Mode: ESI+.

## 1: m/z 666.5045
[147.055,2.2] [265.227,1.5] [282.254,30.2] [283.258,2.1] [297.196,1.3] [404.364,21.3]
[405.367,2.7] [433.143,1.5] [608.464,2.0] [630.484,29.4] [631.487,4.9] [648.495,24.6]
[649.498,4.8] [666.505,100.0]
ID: Losses from the precursor: H2O to 648.495, 2 H2O to 630.484. Ranked ion formulas (unconfirmed): C37H68N3O7+ (79% of fragment height). The first would be C37H67N3O7 as [M+H]+. Under C37H68N3O7+: assigned ions: 648.495 C37H66N3O6+, 630.484 C37H64N3O5+, 404.364 C25H46N3O+, 297.196 C19H25N2O+, 282.254 C16H32N3O+, 265.227 C16H29N2O+, 147.055 C8H7N2O+. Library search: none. It comes off at 5.4 min.

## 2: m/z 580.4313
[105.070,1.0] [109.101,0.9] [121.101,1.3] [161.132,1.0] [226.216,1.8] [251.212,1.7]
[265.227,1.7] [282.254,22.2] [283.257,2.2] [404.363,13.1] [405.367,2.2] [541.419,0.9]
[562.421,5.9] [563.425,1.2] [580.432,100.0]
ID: Tentative composition C32H58N3O6+. Estimated probability 0.64. It comes off at 5.4 min.
Annotated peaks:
  105.070 C8H9+
  109.101 C8H13+
  121.101 C9H13+
  161.132 C12H17+
  226.216 C14H28NO+
  251.212 C15H27N2O+
  265.227 C16H29N2O+
  282.254 C16H32N3O+
  404.363 C25H46N3O+
  541.419 C30H57N2O6+ (loss of C2HN)
  562.421 C32H56N3O5+ (loss of H2O)
  580.432 precursor

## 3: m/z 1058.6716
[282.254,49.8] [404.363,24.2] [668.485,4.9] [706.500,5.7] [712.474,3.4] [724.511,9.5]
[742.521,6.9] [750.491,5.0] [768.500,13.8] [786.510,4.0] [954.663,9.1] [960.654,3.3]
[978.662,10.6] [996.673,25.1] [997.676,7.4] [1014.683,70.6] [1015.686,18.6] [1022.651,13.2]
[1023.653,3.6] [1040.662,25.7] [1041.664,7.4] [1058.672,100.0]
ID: Likely Niphithricin A, Copiamycin, CNC(=N)NCCCC=CCCCC(C)CC(C)C1OC(=O)C=CC(C)C(O)CC(O)C(C)C(O)CCC(C)C(O)CC2(O)OC(CC(OC(=O)CC(=O)O)CC(O)CC(O)C(C)C(O)C=CC1C)CC(O)C2O or a close isomer (C54H95N3O17, [M+H]+). Estimated probability 0.72. It comes off at 5.5 min.
Structure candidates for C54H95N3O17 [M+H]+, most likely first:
  Niphithricin A, Copiamycin, CNC(=N)NCCCC=CCCCC(C)CC(C)C1OC(=O)C=CC(C)C(O)CC(O)C(C)C(O)CCC(C)C(O)CC2(O)OC(CC(OC(=O)CC(=O)O)CC(O)CC(O)C(C)C(O)C=CC1C)CC(O)C2O: 0.34
  none of these: 0.66
Annotated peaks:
  282.254 C16H32N3O+
  404.363 C25H46N3O+
  668.485 C36H66N3O8+
  706.500 C39H68N3O8+
  712.474 C37H66N3O10+
  724.511 C39H70N3O9+
  742.521 C39H72N3O10+
  768.500 C40H70N3O11+
  786.510 C40H72N3O12+
  954.663 C51H92N3O13+
  960.654 C53H90N3O12+ (loss of CH6O5)
  978.662 C53H92N3O13+ (loss of CH4O4)
  996.673 C53H94N3O14+ (loss of CH2O3)
  1014.683 C53H96N3O15+ (loss of CO2)
  1022.651 C54H92N3O15+ (loss of 2 H2O)
  1040.662 C54H94N3O16+ (loss of H2O)
  1058.672 precursor

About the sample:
Sample origin: Streptomyces sp.
Instrument: Q Exactive
Preparation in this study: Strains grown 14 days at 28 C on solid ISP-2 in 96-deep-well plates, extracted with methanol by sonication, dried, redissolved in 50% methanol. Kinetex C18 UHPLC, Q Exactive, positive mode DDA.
Time: 14 days
Material: culture extract
Extract: methanol
Medium: ISP-2 agar
Method: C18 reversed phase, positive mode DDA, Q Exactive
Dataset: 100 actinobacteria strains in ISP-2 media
